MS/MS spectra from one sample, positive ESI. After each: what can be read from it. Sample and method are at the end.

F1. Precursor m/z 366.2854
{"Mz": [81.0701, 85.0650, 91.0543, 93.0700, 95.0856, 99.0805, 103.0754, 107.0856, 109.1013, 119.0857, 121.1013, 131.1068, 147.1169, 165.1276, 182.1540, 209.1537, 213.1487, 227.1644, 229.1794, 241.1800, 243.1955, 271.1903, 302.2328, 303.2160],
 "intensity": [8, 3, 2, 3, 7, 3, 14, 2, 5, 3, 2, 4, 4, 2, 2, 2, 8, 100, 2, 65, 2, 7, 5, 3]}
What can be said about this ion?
Best ion formula, uncertain: C18H40NO6+. A better scan would help confirm this. Much of the strong signal is not assigned to this ion. tR 10.2 min.

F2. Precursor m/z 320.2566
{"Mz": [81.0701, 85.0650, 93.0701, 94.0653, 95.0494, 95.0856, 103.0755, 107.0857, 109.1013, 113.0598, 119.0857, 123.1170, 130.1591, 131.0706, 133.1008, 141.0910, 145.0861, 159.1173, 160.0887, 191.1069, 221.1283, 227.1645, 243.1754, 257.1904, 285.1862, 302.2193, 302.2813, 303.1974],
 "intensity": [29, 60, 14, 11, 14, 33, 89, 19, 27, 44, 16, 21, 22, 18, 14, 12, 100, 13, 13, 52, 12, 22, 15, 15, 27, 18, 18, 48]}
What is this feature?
Small ions: 141.0910 C8H13O2+, 133.1008 C10H13+, 131.0706 C6H11O3+, 130.1591 C8H20N+, 123.1170 C9H15+, 119.0857 C9H11+, 113.0598 C6H9O2+, 109.1013 C8H13+, 107.0857 C8H11+, 103.0755 C5H11O2+, 95.0856 C7H11+, 95.0494 C6H7O+, 94.0653 C6H8N+, 93.0701 C7H9+, 85.0650 C5H9O+, 81.0701 C6H9+. tR 10.2 min.

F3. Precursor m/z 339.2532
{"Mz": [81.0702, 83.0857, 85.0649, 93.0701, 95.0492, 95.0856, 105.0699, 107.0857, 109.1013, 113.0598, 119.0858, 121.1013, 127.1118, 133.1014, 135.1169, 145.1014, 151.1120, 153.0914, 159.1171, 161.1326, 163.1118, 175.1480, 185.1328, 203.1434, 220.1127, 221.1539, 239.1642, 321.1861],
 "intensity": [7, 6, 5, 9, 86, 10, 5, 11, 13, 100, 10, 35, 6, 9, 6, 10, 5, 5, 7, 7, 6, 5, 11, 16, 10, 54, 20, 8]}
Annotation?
C20H35O4+; most likely C20H34O4 as [M+H]+. No structure assigned. Estimated probability 0.87. tR 10.2 min.
Annotated peaks: 239.1642 C14H23O3+ loss of C6H12O | 221.1539 C14H21O2+ loss of C6H14O2 | 185.1328 C14H17+ loss of C6H18O4 | 175.1480 C13H19+ loss of C7H16O4 | 163.1118 C11H15O+ loss of C9H20O3 | 161.1326 C12H17+ loss of C8H18O4 | 159.1171 C12H15+ loss of C8H20O4 | 153.0914 C9H13O2+ loss of C11H22O2 | 151.1120 C10H15O+ loss of C10H20O3 | 145.1014 C11H13+ loss of C9H22O4 | 135.1169 C10H15+ | 133.1014 C10H13+ | 127.1118 C8H15O+ | 119.0858 C9H11+ | 113.0598 C6H9O2+ | 109.1013 C8H13+ | 107.0857 C8H11+ | 105.0699 C8H9+ | 95.0856 C7H11+ | 95.0492 C6H7O+ | 93.0701 C7H9+ | 85.0649 C5H9O+ | 83.0857 C6H11+ | 81.0702 C6H9+

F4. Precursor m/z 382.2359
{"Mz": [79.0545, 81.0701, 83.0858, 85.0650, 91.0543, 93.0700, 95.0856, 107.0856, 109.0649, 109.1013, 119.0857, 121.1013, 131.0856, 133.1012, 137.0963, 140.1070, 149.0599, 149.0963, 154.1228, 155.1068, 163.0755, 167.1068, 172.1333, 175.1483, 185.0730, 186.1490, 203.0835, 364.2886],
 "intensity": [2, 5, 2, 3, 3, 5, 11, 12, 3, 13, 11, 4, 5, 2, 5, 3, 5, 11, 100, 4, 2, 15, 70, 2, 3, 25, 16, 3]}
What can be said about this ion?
Small ions: 172.1333 C9H18NO2+, 167.1068 C10H15O2+, 154.1228 C9H16NO+, 149.0963 C10H13O+, 119.0857 C9H11+, 109.1013 C8H13+, 107.0856 C8H11+, 95.0856 C7H11+. tR 10.3 min.

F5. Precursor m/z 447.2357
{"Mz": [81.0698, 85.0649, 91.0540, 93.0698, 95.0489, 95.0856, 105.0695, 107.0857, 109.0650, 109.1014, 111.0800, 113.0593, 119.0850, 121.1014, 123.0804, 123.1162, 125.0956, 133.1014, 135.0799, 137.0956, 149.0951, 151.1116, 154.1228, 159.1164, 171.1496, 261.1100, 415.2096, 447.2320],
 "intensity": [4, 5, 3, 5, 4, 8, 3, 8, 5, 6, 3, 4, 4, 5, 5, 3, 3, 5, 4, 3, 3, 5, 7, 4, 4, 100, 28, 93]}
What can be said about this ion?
Neutral losses: CH4O to 415.2096. Small ions: 154.1228 C9H16NO+, 151.1116 C10H15O+, 109.1014 C8H13+, 109.0650 C7H9O+, 107.0857 C8H11+, 95.0856 C7H11+. tR 10.3 min.

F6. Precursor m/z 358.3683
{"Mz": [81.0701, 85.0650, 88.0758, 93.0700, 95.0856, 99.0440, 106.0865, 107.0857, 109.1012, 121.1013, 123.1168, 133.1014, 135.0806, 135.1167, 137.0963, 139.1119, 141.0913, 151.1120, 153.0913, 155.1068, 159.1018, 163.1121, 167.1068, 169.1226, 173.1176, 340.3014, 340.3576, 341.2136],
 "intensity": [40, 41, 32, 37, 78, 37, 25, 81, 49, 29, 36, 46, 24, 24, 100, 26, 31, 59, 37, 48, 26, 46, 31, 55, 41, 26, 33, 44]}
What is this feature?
Ion formula C22H48NO2+; adduct and structure open. tR 10.3 min.

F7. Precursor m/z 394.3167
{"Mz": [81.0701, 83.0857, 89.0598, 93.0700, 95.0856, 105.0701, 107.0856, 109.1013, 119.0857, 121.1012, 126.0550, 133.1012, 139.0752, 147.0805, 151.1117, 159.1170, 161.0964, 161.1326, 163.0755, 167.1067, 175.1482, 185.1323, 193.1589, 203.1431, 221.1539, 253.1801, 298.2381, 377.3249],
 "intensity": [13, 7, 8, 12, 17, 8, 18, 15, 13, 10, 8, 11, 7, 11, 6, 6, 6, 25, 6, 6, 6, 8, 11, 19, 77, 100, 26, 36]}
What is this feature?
Best ion formula, uncertain: C20H44NO6+. This ion alone may not settle the call. tR 10.3 min.

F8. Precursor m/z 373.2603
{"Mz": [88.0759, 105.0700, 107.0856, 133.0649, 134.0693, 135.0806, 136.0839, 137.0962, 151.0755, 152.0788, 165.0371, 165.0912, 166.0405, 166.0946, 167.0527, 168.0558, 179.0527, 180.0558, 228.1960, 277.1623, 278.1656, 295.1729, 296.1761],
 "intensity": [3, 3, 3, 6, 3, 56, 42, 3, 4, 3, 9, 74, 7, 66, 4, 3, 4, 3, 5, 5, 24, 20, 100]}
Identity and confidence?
Small ions: 165.0912 C10H13O2+, 135.0806 C9H11O+. tR 10.3 min.

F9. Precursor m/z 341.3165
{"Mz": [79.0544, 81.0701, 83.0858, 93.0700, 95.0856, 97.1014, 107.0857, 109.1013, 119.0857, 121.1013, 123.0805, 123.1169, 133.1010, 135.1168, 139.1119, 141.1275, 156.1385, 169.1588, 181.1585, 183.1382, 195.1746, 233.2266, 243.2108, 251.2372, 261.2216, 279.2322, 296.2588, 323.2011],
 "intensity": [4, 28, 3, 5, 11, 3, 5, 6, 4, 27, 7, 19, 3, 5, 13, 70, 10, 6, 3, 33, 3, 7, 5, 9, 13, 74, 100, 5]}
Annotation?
Neutral losses: C2H7N to 296.2588. Small ions: 169.1588 C11H21O+, 156.1385 C9H18NO+, 141.1275 C9H17O+, 139.1119 C9H15O+, 135.1168 C10H15+, 123.1169 C9H15+, 123.0805 C8H11O+, 109.1013 C8H13+, 95.0856 C7H11+, 93.0700 C7H9+, 81.0701 C6H9+. Ranked ion formulas (unconfirmed): C20H41N2O2+ (score 0.38, explains 80%). tR 10.3 min.

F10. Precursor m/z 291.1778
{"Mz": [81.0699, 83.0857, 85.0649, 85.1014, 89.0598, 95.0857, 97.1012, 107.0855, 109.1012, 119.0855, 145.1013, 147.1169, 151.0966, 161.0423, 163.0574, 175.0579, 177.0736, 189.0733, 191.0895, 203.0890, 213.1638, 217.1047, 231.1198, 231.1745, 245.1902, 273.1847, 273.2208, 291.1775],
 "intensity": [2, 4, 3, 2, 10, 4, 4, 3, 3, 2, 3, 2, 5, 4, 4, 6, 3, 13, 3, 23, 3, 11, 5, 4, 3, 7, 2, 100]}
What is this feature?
Best ion formula, uncertain: C18H27OS+. A better scan would help confirm this. Estimated probability 0.88. tR 10.4 min.
Annotated peaks: 291.1775 precursor | 245.1902 C17H25O+ loss of CH2S | 231.1745 C16H23O+ loss of C2H4S | 231.1198 C15H19S+ loss of C3H8O | 217.1047 C14H17S+ loss of C4H10O | 213.1638 C16H21+ loss of C2H6OS | 203.0890 C13H15S+ loss of C5H12O | 191.0895 C12H15S+ loss of C6H12O | 189.0733 C12H13S+ loss of C6H14O | 177.0736 C11H13S+ loss of C7H14O | 175.0579 C11H11S+ loss of C7H16O | 163.0574 C10H11S+ loss of C8H16O | 161.0423 C10H9S+ loss of C8H18O | 147.1169 C11H15+ loss of C7H12OS | 145.1013 C11H13+ loss of C7H14OS | 119.0855 C9H11+ loss of C9H16OS | 109.1012 C8H13+ loss of C10H14OS | 107.0855 C8H11+ loss of C10H16OS | 97.1012 C7H13+ loss of C11H14OS | 95.0857 C7H11+ loss of C11H16OS | 85.1014 C6H13+ | 85.0649 C5H9O+ | 83.0857 C6H11+ | 81.0699 C6H9+

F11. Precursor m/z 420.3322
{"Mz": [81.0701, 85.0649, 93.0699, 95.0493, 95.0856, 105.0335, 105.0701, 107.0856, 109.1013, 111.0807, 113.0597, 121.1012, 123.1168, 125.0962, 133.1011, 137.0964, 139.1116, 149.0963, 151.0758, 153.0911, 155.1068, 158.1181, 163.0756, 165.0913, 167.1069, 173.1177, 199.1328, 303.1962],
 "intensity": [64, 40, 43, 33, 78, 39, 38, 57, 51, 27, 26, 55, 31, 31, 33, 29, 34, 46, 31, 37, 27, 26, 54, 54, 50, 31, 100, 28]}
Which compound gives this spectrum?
Ion formula C22H46NO6+; adduct and structure open. A better scan would help confirm this. Estimated probability 0.95. tR 10.4 min.
Annotated peaks: 199.1328 C11H19O3+ | 173.1177 C9H17O3+ | 167.1069 C10H15O2+ | 165.0913 C10H13O2+ | 163.0756 C10H11O2+ | 158.1181 C8H16NO2+ | 155.1068 C9H15O2+ | 153.0911 C9H13O2+ | 151.0758 C9H11O2+ | 149.0963 C10H13O+ | 139.1116 C9H15O+ | 137.0964 C9H13O+ | 133.1011 C10H13+ | 125.0962 C8H13O+ | 123.1168 C9H15+ | 113.0597 C6H9O2+ | 111.0807 C7H11O+ | 109.1013 C8H13+ | 107.0856 C8H11+ | 105.0701 C8H9+ | 105.0335 C7H5O+ | 95.0856 C7H11+ | 95.0493 C6H7O+ | 93.0699 C7H9+ | 85.0649 C5H9O+ | 81.0701 C6H9+

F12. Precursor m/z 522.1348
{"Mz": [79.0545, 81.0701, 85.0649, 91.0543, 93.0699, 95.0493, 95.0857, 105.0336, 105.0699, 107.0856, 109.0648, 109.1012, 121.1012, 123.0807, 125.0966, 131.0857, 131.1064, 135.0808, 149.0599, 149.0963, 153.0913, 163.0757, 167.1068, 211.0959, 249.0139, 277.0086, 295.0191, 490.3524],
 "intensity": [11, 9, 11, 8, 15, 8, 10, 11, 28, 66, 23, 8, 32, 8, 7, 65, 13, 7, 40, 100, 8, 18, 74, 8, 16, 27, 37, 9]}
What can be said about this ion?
Small ions: 167.1068 C10H15O2+, 153.0913 C9H13O2+, 149.0963 C10H13O+, 135.0808 C9H11O+, 131.1064 C7H15O2+, 131.0857 C10H11+, 125.0966 C8H13O+, 123.0807 C8H11O+, 109.1012 C8H13+, 109.0648 C7H9O+, 107.0856 C8H11+, 105.0699 C8H9+, 95.0857 C7H11+, 95.0493 C6H7O+, 93.0699 C7H9+, 91.0543 C7H7+, 85.0649 C5H9O+, 81.0701 C6H9+, 79.0545 C6H7+. tR 10.4 min.

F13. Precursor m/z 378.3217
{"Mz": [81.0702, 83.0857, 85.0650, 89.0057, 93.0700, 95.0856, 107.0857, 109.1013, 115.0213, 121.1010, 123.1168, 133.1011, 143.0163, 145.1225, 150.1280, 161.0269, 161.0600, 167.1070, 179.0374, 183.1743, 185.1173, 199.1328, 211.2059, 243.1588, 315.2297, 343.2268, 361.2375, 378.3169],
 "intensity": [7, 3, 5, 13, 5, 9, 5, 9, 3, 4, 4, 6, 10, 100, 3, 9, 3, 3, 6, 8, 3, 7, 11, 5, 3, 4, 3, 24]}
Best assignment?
C20H44NO5+; most likely C20H40O5 as [M+NH4]+. No structure assigned. A better scan would help confirm this. Estimated probability 0.83. tR 10.4 min.
Annotated peaks: 199.1328 C11H19O3+ loss of C9H25NO2 | 183.1743 C12H23O+ loss of C8H21NO4 | 145.1225 C8H17O2+ | 133.1011 C10H13+ | 109.1013 C8H13+ | 107.0857 C8H11+ | 95.0856 C7H11+ | 93.0700 C7H9+ | 85.0650 C5H9O+ | 81.0702 C6H9+
Candidates, with the chance of each: 48% 1,6,11,16,21-pentaoxacyclopentacosane, C1CCOCCCCOCCCCOCCCCOCCCCOC1 as [M+NH4]+ | 4% 4-[4-[4-[4-(4-aminobutoxy)butoxy]butoxy]butoxy]butan-1-ol, NCCCCOCCCCOCCCCOCCCCOCCCCO as [M+H]+ | 48% other

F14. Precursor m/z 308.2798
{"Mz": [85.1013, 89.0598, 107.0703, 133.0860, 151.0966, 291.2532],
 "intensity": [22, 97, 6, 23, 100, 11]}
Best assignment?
[M+NH4]+ of C16H34O4; a weak lead is 2-[2-(2-decoxyethoxy)ethoxy]ethanol, CCCCCCCCCCOCCOCCOCCO or something close to it. Estimated probability 0.56. tR 10.4 min.
Annotated peaks: 291.2532 C16H35O4+ loss of NH3 | 151.0966 C6H15O4+ loss of C10H23N | 107.0703 C4H11O3+ | 85.1013 C6H13+
Candidates for C16H34O4 [M+NH4]+, with the chance of each: 56% 2-[2-(2-decoxyethoxy)ethoxy]ethanol, CCCCCCCCCCOCCOCCOCCO | 11% 2-[2-[2-(8-methylnonoxy)ethoxy]ethoxy]ethanol, CC(C)CCCCCCCOCCOCCOCCO | 33% other

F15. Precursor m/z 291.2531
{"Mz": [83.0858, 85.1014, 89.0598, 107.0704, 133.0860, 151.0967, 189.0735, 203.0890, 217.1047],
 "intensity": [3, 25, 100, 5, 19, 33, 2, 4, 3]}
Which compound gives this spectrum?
[M+H]+ of C16H34O4; a weak lead is 2-[2-(2-decoxyethoxy)ethoxy]ethanol, CCCCCCCCCCOCCOCCOCCO or something close to it. Estimated probability 0.55. tR 10.4 min.
Annotated peaks: 151.0967 C6H15O4+ loss of C10H20 | 107.0704 C4H11O3+ loss of C12H24O | 85.1014 C6H13+
Candidates for C16H34O4 [M+H]+, with the chance of each: 55% 2-[2-(2-decoxyethoxy)ethoxy]ethanol, CCCCCCCCCCOCCOCCOCCO | 7% 2-[2-[2-(8-methylnonoxy)ethoxy]ethoxy]ethanol, CC(C)CCCCCCCOCCOCCOCCO | 3% 2-[2-[2-(3-methylnonoxy)ethoxy]ethoxy]ethanol, CCCCCCC(C)CCOCCOCCOCCO | 3% 2-[2-[2-(7-methylnonoxy)ethoxy]ethoxy]ethanol, CCC(C)CCCCCCOCCOCCOCCO | 32% other

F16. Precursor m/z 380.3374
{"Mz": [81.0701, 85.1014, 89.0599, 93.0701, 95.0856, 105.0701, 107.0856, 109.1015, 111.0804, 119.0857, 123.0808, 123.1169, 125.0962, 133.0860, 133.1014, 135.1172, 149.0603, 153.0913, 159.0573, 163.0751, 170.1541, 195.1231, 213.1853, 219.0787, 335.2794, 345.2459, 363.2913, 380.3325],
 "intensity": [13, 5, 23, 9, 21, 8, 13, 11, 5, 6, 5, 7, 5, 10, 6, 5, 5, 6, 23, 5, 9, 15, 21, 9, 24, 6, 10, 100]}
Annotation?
Neutral losses: C2H7N to 335.2794. Small ions: 170.1541 C10H20NO+, 153.0913 C9H13O2+, 135.1172 C10H15+, 133.1014 C10H13+, 133.0860 C6H13O3+, 125.0962 C8H13O+, 123.1169 C9H15+, 123.0808 C8H11O+, 119.0857 C9H11+, 111.0804 C7H11O+, 109.1015 C8H13+, 107.0856 C8H11+, 105.0701 C8H9+, 95.0856 C7H11+, 93.0701 C7H9+, 89.0599 C4H9O2+, 85.1014 C6H13+, 81.0701 C6H9+. tR 10.5 min.

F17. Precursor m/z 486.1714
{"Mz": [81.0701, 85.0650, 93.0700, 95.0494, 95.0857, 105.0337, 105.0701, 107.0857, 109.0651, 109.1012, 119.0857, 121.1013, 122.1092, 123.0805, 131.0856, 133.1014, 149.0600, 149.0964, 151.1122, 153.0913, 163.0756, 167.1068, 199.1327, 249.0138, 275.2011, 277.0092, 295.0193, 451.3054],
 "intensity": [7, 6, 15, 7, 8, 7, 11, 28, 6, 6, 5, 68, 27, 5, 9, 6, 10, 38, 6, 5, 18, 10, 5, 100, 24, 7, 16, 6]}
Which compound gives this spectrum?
Small ions: 167.1068 C10H15O2+, 153.0913 C9H13O2+, 151.1122 C10H15O+, 149.0964 C10H13O+, 133.1014 C10H13+, 131.0856 C10H11+, 123.0805 C8H11O+, 109.1012 C8H13+, 109.0651 C7H9O+, 107.0857 C8H11+, 105.0701 C8H9+, 95.0857 C7H11+, 95.0494 C6H7O+, 93.0700 C7H9+, 85.0650 C5H9O+, 81.0701 C6H9+. Ranked ion formulas (unconfirmed): C29H25FNO5+ (score 0.15, explains 88%); C20H28N3O11+ (score 0.09, explains 94%). tR 10.5 min.

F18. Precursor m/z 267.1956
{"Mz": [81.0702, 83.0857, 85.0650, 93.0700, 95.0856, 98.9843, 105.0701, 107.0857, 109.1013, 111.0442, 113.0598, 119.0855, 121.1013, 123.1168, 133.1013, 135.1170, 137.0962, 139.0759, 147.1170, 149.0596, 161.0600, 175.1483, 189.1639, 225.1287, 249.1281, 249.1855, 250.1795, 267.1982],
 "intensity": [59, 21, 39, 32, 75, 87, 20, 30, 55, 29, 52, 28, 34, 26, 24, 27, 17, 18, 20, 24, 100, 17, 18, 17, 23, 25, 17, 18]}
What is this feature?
Ion formula C16H27O3+; adduct and structure open. Estimated probability 0.98. tR 10.5 min.
Annotated peaks: 267.1982 precursor | 249.1855 C16H25O2+ loss of H2O | 189.1639 C14H21+ loss of C2H6O3 | 175.1483 C13H19+ loss of C3H8O3 | 147.1170 C11H15+ loss of C5H12O3 | 139.0759 C8H11O2+ loss of C8H16O | 137.0962 C9H13O+ loss of C7H14O2 | 135.1170 C10H15+ loss of C6H12O3 | 133.1013 C10H13+ loss of C6H14O3 | 123.1168 C9H15+ loss of C7H12O3 | 119.0855 C9H11+ loss of C7H16O3 | 113.0598 C6H9O2+ loss of C10H18O | 111.0442 C6H7O2+ loss of C10H20O | 109.1013 C8H13+ loss of C8H14O3 | 107.0857 C8H11+ loss of C8H16O3 | 105.0701 C8H9+ loss of C8H18O3 | 95.0856 C7H11+ loss of C9H16O3 | 93.0700 C7H9+ loss of C9H18O3 | 85.0650 C5H9O+ loss of C11H18O2 | 83.0857 C6H11+ loss of C10H16O3 | 81.0702 C6H9+ loss of C10H18O3

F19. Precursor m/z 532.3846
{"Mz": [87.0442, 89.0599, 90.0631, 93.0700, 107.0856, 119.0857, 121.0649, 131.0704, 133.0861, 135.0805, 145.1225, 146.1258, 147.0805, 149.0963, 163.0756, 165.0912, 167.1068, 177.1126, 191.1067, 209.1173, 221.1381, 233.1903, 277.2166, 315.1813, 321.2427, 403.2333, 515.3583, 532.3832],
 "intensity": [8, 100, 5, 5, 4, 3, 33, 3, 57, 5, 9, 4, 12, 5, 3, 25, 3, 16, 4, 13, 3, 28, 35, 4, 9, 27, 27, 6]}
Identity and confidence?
[M+NH4]+ of C28H50O8, probably CC(C)(C)CC(C)(C)c1ccc(OCCOCCOCCOCCOCCOCCOCCO)cc1. Estimated probability 0.72. tR 10.5 min.
Annotated peaks: 532.3832 precursor | 515.3583 C28H51O8+ loss of NH3 | 403.2333 C20H35O8+ (piece *c1ccc(OCCOCCOCCOCCOCCOCCOCCO)cc1) | 277.2166 C18H29O2+ (piece *CCOCCOc1ccc(C(C)(C)CC(C)(C)C)cc1) | 233.1903 C16H25O+ (piece *CCOc1ccc(C(C)(C)CC(C)(C)C)cc1) | 209.1173 C12H17O3+ | 165.0912 C10H13O2+ | 149.0963 C10H13O+ | 147.0805 C10H11O+ | 145.1225 C8H17O2+ | 135.0805 C9H11O+ | 121.0649 C8H9O+ | 93.0700 C7H9+ | 87.0442 C4H7O2+
Candidates for C28H50O8 [M+NH4]+, with the chance of each: 72% CC(C)(C)CC(C)(C)c1ccc(OCCOCCOCCOCCOCCOCCOCCO)cc1 | 28% other

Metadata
Source given for the study: environmental samples
MS platform: Q Exactive
Study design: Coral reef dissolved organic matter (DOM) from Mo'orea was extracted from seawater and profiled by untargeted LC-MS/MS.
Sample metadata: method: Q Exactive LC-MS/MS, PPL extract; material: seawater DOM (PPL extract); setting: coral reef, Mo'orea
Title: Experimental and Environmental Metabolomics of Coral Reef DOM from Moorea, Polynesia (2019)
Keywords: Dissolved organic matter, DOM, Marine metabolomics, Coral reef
